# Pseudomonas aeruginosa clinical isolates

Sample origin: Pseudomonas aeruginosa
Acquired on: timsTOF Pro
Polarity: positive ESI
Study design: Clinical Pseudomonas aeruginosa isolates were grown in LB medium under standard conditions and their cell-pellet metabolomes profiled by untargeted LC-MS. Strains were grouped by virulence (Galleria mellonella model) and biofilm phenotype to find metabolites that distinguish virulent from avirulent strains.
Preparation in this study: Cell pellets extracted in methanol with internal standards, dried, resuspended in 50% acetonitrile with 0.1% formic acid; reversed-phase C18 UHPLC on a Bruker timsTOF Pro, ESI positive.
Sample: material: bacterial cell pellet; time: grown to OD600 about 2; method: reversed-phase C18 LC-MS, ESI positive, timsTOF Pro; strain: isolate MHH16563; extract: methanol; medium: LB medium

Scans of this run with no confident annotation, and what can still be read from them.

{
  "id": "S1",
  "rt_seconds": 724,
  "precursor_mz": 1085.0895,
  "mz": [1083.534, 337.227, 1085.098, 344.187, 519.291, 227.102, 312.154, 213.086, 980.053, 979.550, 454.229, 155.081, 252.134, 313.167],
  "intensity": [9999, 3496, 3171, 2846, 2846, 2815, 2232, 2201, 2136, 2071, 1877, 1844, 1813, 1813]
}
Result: No annotation.

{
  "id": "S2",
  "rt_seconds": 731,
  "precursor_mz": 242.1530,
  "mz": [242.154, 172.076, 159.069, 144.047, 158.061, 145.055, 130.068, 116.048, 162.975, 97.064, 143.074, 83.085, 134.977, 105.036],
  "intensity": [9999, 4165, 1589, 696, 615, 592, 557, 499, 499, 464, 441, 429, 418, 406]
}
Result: The ion is C16H20NO+. A better scan would help confirm this.

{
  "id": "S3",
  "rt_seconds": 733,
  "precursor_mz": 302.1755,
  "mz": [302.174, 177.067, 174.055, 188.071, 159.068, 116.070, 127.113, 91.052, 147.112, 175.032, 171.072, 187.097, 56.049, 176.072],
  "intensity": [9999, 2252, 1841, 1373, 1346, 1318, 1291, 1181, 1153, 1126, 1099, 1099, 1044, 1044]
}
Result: Best ion formula, uncertain: C18H24NO3+.

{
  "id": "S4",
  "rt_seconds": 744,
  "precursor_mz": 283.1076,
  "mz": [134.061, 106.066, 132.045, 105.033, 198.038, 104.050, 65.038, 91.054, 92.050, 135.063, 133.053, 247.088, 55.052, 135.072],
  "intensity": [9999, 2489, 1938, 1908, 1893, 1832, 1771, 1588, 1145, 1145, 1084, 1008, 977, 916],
  "label": ["C8H8NO+ (loss of C8H7NO2)", "C7H8N+ (loss of C9H7NO3)", "C8H6NO+ (loss of C8H9NO2)", "C7H5O+ (loss of C9H10N2O2)", "", "C7H6N+ (loss of C9H9NO3)", "C5H5+", "C7H7+ (loss of C9H8N2O3)", "C6H6N+ (loss of C10H9NO3)", "", "C8H7NO+•", "C16H11N2O+ (loss of 2 H2O)", "", ""]
}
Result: Ion C16H15N2O3+, likely [M+H]+ of C16H14N2O3; structure open. Confidence 0.90.
Chance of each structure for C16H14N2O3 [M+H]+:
(2-acetylphenyl)-(2-acetylphenyl)imino-oxidoazanium, CC(=O)c1ccccc1N=[N+]([O-])c1ccccc1C(C)=O 0.45
not listed 0.55

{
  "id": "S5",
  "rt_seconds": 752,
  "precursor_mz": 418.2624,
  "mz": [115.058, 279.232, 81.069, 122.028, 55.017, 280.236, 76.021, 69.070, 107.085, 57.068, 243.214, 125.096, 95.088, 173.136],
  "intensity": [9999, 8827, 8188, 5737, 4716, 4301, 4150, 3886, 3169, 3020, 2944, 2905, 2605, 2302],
  "label": ["C6H11S+", "C18H31O2+ (loss of C3H9NO3S)", "", "C3H8NO2S+", "C3H3O+", "", "", "C5H9+", "", "", "C15H31S+ (loss of C6H9NO5)", "C8H13O+", "", "C10H21S+"]
}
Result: Best ion formula, uncertain: C21H40NO5S+. Confidence 0.88.

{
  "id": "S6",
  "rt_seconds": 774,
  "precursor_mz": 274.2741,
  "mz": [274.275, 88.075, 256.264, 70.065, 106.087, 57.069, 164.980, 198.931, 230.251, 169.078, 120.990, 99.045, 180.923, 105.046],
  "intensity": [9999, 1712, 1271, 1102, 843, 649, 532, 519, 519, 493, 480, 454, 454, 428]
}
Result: [M+H]+ of C16H35NO2; a weak lead is Lauryldiethanolamine, CCCCCCCCCCCCN(CCO)CCO or something close to it.

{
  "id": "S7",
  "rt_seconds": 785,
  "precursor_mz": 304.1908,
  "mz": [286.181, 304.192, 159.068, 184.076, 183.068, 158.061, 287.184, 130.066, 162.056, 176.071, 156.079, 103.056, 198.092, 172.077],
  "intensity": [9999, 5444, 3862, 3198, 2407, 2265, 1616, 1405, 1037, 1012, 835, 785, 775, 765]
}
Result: Precursor loses H2O to 286.181. Formula candidates: C18H26NO3+, score 0.94. The first would be C18H25NO3 as [M+H]+. If C18H26NO3+: fragment formulas: 286.181 C18H24NO2+, 176.071 C10H10NO2+, 172.077 C11H10NO+, 162.056 C9H8NO2+, 158.061 C10H8NO+, 130.066 C9H8N+.

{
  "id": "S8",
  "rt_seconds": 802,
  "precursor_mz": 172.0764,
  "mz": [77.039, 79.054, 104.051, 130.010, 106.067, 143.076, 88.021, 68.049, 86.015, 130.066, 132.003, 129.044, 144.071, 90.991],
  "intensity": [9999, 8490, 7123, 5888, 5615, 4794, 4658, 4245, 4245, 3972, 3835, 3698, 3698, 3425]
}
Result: Best ion formula, uncertain: C11H10NO+. May be an in-source fragment. Some main peaks are unassigned, so the spectrum may be mixed.

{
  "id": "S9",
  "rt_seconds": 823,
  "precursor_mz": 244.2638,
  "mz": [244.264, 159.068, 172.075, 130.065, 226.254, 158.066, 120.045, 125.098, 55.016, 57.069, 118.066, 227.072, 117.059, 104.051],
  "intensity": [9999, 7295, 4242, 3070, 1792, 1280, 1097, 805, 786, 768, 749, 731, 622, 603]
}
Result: Best ion formula, uncertain: C15H34NO+.

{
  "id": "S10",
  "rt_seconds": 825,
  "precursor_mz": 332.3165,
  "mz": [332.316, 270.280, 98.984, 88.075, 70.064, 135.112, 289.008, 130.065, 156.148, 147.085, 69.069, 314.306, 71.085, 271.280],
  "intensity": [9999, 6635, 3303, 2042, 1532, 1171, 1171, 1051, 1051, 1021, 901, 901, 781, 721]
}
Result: Best ion formula, uncertain: C19H42NO3+.

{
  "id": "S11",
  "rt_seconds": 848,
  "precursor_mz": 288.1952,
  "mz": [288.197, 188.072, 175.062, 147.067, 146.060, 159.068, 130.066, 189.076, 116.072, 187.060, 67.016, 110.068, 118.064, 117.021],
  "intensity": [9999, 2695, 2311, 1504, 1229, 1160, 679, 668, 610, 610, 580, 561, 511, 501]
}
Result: Best ion formula, uncertain: C18H26NO2+.

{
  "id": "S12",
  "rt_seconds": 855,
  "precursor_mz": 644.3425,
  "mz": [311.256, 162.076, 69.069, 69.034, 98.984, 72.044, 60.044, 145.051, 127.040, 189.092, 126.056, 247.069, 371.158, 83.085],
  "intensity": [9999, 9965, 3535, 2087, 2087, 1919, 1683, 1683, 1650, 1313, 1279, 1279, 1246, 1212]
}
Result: Fragments with one fitting formula: 83.085 C6H11+, 72.044 C3H6NO+, 69.069 C5H9+, 69.034 C4H5O+, 60.044 C2H6NO+.

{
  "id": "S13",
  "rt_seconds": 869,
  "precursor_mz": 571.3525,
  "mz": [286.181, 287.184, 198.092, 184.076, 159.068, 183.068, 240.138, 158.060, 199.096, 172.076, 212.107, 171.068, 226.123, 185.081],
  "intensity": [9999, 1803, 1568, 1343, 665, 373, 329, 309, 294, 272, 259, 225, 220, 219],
  "label": ["C18H24NO2+", "", "C13H12NO+", "C12H10NO+", "", "", "", "", "", "", "", "", "", ""]
}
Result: Ion C36H47N2O4+, likely [2M+H]+ of C18H23NO2; structure open. This ion alone may not settle the call. Confidence 0.70.

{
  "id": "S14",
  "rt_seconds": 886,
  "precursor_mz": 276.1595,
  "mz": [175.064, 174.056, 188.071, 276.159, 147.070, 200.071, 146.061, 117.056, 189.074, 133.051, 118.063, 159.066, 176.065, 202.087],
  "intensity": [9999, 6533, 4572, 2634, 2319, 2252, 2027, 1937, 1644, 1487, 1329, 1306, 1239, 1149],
  "label": ["C10H9NO2+•", "C10H8NO2+ (loss of C6H14O)", "C11H10NO2+ (loss of C5H12O)", "C16H22NO3+ (precursor)", "", "", "C9H8NO+ (loss of C7H14O2)", "", "", "", "", "", "", "C12H12NO2+ (loss of C4H10O)"]
}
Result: Ion C16H22NO3+, likely [M+H]+ of C16H21NO3; structure open. Confidence 0.83.

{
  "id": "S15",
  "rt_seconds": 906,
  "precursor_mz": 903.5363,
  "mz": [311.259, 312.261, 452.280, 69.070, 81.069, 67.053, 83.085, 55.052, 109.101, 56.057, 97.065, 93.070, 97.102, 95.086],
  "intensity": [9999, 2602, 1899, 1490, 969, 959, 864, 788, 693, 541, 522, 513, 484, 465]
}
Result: Fragments with one fitting formula: 109.101 C8H13+, 97.065 C6H9O+, 93.070 C7H9+, 69.070 C5H9+.

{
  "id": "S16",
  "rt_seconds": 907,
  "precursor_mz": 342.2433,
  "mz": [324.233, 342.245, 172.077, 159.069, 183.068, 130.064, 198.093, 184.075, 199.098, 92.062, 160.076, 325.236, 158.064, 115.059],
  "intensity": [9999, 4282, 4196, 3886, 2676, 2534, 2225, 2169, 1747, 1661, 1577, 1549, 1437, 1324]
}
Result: The ion is C22H32NO2+.

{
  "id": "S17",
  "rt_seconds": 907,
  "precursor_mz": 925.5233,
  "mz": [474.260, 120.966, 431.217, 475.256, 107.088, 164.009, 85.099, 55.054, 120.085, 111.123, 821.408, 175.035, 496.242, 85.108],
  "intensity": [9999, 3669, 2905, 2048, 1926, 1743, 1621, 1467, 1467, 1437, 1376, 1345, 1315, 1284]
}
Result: Fragments with one fitting formula: 55.054 C4H7+.

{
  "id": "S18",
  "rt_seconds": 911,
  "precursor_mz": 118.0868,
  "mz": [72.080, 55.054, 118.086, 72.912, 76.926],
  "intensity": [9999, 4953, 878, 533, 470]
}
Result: Best ion formula, uncertain: C5H12NO2+.

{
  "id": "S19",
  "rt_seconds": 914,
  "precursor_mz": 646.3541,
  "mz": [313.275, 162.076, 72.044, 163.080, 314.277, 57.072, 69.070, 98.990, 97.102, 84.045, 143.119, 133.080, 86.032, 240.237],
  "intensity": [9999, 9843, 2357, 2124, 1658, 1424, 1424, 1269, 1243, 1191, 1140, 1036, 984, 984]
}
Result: Fragments with one fitting formula: 72.044 C3H6NO+, 69.070 C5H9+.

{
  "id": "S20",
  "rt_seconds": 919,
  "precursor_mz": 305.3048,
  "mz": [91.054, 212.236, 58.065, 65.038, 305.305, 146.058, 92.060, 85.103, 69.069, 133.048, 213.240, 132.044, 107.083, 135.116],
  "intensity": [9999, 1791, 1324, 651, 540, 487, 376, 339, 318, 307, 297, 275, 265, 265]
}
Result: [M]+ of C21H38N; a weak lead is Benzododecinium, CCCCCCCCCCCC[N+](C)(C)Cc1ccccc1 or something close to it. The selected precursor is its M+1 isotope peak. Confidence 0.52.

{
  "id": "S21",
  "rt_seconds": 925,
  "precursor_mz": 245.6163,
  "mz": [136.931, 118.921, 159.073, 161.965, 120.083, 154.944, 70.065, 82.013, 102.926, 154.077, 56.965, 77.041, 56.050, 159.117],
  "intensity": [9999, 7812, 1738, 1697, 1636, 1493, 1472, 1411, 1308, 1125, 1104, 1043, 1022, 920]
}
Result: Not annotated.

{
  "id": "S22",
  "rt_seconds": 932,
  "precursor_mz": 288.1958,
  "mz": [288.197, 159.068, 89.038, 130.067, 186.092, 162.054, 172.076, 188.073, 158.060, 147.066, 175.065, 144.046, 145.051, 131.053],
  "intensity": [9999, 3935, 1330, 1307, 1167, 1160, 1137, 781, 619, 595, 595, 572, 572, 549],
  "label": ["C18H26NO2+ (precursor)", "C10H9NO+•", "C7H5+ (loss of C11H21NO2)", "", "C12H12NO+ (loss of C6H14O)", "C9H8NO2+ (loss of C9H18)", "C11H10NO+ (loss of C7H16O)", "", "C10H8NO+ (loss of C8H18O)", "", "", "C9H6NO+ (loss of C9H20O)", "", ""]
}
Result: The ion is C18H26NO2+. A better scan would help confirm this. Confidence 0.97.

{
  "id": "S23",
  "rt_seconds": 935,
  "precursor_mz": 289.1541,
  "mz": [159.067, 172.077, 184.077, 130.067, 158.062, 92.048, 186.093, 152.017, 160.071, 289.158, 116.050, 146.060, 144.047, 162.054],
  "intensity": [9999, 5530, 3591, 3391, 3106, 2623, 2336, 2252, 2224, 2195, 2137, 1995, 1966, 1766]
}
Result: Fragments with one fitting formula: 116.050 C8H6N+.

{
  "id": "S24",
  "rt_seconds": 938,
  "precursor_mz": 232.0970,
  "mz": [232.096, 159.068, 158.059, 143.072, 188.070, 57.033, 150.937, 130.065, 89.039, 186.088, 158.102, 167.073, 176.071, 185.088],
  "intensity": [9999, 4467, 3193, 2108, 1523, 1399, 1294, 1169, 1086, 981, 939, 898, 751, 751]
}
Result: Ion C13H14NO3+, likely [M+H]+ of C13H13NO3; structure open.

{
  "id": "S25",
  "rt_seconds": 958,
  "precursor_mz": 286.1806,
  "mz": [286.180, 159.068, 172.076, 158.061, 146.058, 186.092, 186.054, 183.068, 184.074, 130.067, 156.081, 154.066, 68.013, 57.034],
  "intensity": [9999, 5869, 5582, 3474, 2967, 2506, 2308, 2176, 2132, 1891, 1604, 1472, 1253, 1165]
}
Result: Formula candidates: C18H24NO2+, score 0.91. The first would be C18H23NO2 as [M+H]+. If C18H24NO2+: peaks explained: 186.092 C12H12NO+, 186.054 C11H8NO2+, 172.076 C11H10NO+, 158.061 C10H8NO+, 156.081 C11H10N+, 154.066 C11H8N+, 68.013 C3H2NO+, 57.034 C3H5O+.

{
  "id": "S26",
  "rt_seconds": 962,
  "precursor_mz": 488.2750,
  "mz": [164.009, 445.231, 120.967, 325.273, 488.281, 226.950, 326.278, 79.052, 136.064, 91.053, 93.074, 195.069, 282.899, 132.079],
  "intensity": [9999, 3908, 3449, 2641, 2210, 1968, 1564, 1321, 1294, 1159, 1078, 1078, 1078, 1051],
  "label": ["C2H8NNaO4P+", "", "", "C20H37O3+ (loss of C2H7NNaO4P)", "C22H44NNaO7P+ (precursor)", "", "", "", "", "", "", "", "", "C7H11NNa+"]
}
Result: A weak lead: LPE 17:1, C22H44NO7P, [M+Na]+. Confidence 0.65.

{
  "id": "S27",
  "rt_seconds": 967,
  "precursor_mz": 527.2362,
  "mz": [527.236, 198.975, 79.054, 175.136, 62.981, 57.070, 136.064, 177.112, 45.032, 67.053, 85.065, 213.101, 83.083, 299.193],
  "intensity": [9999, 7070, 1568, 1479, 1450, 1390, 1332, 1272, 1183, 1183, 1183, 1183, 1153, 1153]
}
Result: Fragments with one fitting formula: 85.065 C5H9O+, 79.054 C6H7+, 57.070 C4H9+.

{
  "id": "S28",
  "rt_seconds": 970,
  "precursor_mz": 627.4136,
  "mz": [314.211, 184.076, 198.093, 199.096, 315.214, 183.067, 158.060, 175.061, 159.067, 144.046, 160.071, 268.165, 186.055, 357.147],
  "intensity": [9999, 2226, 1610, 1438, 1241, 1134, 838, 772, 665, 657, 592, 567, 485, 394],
  "label": ["C20H28NO2+", "C12H10NO+", "", "C10H15O4+", "", "", "C10H8NO+", "", "", "", "", "", "C11H8NO2+", ""]
}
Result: Best ion formula, uncertain: C40H55N2O4+. Confidence 0.51.

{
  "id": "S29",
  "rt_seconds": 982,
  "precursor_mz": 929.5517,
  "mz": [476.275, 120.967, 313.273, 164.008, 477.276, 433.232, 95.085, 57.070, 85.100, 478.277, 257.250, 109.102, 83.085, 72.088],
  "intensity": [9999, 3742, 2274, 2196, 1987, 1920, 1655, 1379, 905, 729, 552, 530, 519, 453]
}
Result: Fragments with one fitting formula: 109.102 C8H13+, 95.085 C7H11+, 57.070 C4H9+.
